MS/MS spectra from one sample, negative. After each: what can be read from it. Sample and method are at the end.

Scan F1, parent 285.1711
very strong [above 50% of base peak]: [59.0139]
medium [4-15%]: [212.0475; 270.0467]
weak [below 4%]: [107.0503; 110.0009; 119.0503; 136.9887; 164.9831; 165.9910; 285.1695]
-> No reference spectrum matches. Ranked ion formulas (unconfirmed): C15H25O5-, score 0.78. Top candidate: [M-H]- of C15H26O5. Small ions: 59.0139 C2H3O2-. Energy setting: 27.5.

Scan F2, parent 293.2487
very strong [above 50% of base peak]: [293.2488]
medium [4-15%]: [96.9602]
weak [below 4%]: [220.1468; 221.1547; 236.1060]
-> Tentative composition C19H33O2-. Energy setting: 27.5.

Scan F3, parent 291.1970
very strong [above 50% of base peak]: [291.1968 [C18H27O3- (precursor)]]
medium [4-15%]: [121.1025 [C9H13- loss of C9H14O3]; 125.0974 [C8H13O- loss of C10H14O2]; 185.1185 [C10H17O3- loss of C8H10]]
weak [below 4%]: [57.0346 [C3H5O-]; 59.0139 [C2H3O2-]; 93.0710 [C7H9- loss of C11H18O3]; 97.0659 [C6H9O- loss of C12H18O2]; 111.0817 [C7H11O- loss of C11H16O2]; 195.1396 [C12H19O2- loss of C6H8O]; 197.1185 [C11H17O3- loss of C7H10]; 211.1339 [C12H19O3- loss of C6H8]; 247.2067 [C17H27O- loss of CO2]; 273.1868 [C18H25O2- loss of H2O]]
-> Probably FA 18:4;O, C18H28O3, as [M-H]-. Energy setting: 27.5.

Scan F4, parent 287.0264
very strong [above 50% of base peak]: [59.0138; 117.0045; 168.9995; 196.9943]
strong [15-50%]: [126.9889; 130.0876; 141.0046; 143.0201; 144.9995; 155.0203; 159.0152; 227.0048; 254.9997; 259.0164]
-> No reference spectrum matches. Formula: undetermined. Precursor loses CH4O to 254.9997, C2H4O2 to 227.0048. Small ions: 59.0138 C2H3O2-. Energy setting: 27.5.

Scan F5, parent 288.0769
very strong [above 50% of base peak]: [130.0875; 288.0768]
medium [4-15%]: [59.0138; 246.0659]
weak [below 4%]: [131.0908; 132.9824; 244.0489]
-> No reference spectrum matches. Formula: undetermined. Small ions: 130.0875 C6H12NO2-, 59.0138 C2H3O2-. Energy setting: 27.5.

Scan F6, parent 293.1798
very strong [above 50% of base peak]: [96.9602 [HO4S- loss of C14H28]; 293.1795 [C14H29O4S- (precursor)]]
medium [4-15%]: [220.1468; 221.1547 [C14H21O2- loss of H8O2S]; 236.1057]
weak [below 4%]: [79.9573]
-> [M-H]- of C14H30O4S; a weak lead is Myristyl sulfate, CCCCCCCCCCCCCCOS(=O)(=O)O or something close to it. Class: Organic sulfuric acids and derivatives. Energy setting: 27.5.
Structure candidates for C14H30O4S [M-H]-, most likely first: Myristyl sulfate, CCCCCCCCCCCCCCOS(=O)(=O)O 51%; sodium-tetradecyl-sulfate, CCCCC(CC)CCC(CC(C)C)OS(=O)(=O)O 11%; not listed 38%

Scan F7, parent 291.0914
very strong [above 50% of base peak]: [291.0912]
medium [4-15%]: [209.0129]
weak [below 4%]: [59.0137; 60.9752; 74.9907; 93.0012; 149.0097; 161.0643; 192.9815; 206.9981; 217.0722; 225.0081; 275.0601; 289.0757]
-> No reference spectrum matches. Ranked ion formulas (unconfirmed): C12H19O6S-, score 0.55. Top candidate: [M-H]- of C12H20O6S. Assuming C12H19O6S-: assigned ions: 275.0601 C11H15O6S-, 217.0722 C9H13O6-, 209.0129 C6H9O6S-, 206.9981 C6H7O6S-, 192.9815 C5H5O6S-, 161.0643 C7H13O2S-, 149.0097 C4H5O6-, 93.0012 C2H5O2S-, 74.9907 C2H3OS-, 60.9752 CHOS-, 59.0137 C2H3O2-. Energy setting: 27.5.

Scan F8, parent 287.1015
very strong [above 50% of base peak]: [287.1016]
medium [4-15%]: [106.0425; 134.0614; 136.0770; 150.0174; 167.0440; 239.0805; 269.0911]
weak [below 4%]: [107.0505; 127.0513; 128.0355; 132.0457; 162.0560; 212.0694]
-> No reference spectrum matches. Ranked ion formulas (unconfirmed): C8H20N2O7P-, score 0.33. Precursor loses H2O to 269.0911, C2H5NO2 to 212.0694. Small ions: 136.0770 C8H10NO-, 128.0355 C5H6NO3-, 127.0513 C5H7N2O2-, 107.0505 C7H7O-. Energy setting: 27.5.

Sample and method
Species named by the depositors: Leonurus japonicus
Acquired on: Q Exactive
Title: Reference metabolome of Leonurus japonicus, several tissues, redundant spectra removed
